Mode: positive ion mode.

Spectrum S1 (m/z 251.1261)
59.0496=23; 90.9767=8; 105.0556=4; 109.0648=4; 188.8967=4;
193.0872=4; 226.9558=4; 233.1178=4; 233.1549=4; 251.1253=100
Best ion formula, uncertain: C12H20NaO4+. This scan alone may not settle the call. Confidence 0.74. RT 0.2 min.
Peak assignments: m/z 251.1253 precursor | m/z 109.0648 C7H9O+ | m/z 105.0556 C4H9O3+ | m/z 59.0496 C3H7O+

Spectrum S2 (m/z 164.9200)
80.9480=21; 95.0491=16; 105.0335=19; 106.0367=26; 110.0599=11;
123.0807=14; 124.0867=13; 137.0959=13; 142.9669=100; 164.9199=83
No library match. No formula scored well. RT 0.3 min.

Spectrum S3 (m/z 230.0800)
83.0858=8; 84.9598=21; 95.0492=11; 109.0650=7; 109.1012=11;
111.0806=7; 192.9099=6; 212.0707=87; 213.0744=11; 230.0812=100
Ion C13H12NO3+, likely [M+H]+ of C13H11NO3; structure open. This scan alone may not settle the call. Confidence 0.87. RT 0.4 min.
Peak assignments: m/z 230.0812 precursor | m/z 212.0707 C13H10NO2+ | m/z 109.0650 C7H9O+ | m/z 95.0492 C6H7O+

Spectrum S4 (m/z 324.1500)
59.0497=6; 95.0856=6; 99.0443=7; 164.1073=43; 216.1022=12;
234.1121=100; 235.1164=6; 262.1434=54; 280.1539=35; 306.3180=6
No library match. No formula scored well. By mass alone: 95.0856 C7H11+, 59.0497 C3H7O+. RT 0.7 min.

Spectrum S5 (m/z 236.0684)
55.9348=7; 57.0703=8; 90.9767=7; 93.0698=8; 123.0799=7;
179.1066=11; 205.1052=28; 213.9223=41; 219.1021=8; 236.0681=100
Best ion formula, uncertain: C13H11NNaO2+. Another ion of the same compound would help confirm this. RT 1.4 min.

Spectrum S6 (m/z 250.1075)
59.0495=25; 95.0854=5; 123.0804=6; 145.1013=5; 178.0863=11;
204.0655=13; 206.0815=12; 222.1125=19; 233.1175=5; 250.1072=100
Ion C13H16NO4+, likely [M+H]+ of C13H15NO4; structure open. Confidence 0.74. RT 1.6 min.
Peak assignments: m/z 250.1072 precursor | m/z 222.1125 C12H16NO3+ | m/z 206.0815 C11H12NO3+ | m/z 204.0655 C11H10NO3+ | m/z 178.0863 C10H12NO2+ | m/z 145.1013 C11H13+ | m/z 123.0804 C8H11O+ | m/z 95.0854 C7H11+ | m/z 59.0495 C3H7O+

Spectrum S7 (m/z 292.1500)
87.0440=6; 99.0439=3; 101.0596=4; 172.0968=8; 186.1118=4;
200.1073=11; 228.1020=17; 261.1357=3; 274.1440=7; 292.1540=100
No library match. No formula scored well. By mass alone: 87.0440 C4H7O2+. RT 2.2 min.

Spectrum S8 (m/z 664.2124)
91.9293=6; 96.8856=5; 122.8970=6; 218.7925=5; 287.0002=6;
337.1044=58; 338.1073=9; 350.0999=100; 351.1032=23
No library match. Ranked ion formulas (unconfirmed): C36H35NNaO10+ (75% of fragment height). RT 3.0 min.

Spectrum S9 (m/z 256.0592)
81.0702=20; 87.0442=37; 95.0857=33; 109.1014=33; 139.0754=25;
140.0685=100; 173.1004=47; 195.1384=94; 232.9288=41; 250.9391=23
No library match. No formula scored well. By mass alone: 87.0442 C4H7O2+, 81.0702 C6H9+. RT 3.2 min.

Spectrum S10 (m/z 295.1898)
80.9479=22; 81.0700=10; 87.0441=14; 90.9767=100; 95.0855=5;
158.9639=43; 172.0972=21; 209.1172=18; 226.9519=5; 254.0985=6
Best ion formula, uncertain: C15H28NaO4+. Some main peaks are unassigned, so the spectrum may be mixed. RT 4.1 min.

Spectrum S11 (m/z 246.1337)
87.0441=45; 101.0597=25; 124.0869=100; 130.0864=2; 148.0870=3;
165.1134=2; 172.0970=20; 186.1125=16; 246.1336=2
Ion C11H20NO5+, likely [M+H]+ of C11H19NO5; structure open. Confidence 0.91. RT 5.2 min.
Peak assignments: m/z 246.1336 precursor | m/z 186.1125 C9H16NO3+ | m/z 172.0970 C8H14NO3+ | m/z 101.0597 C5H9O2+ | m/z 87.0441 C4H7O2+
Structure candidates for C11H19NO5 [M+H]+, most likely first: CCC(=O)OCCN(CCOC(C)=O)C(C)=O (in silico) (14%) | CCC(=O)N(CCOC(C)=O)CCOC(C)=O (in silico) (5%) | other (81%)

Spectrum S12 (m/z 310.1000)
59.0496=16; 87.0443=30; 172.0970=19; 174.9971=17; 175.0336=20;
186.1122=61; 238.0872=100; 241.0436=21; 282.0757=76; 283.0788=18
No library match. No formula scored well. By mass alone: 87.0443 C4H7O2+, 59.0496 C3H7O+. RT 7.1 min.

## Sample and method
Sample origin: Homo sapiens
Mass spectrometer: Q Exactive
Method: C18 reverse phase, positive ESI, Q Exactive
Run type: standard
Extract: ethanol-water (9:1)
Repository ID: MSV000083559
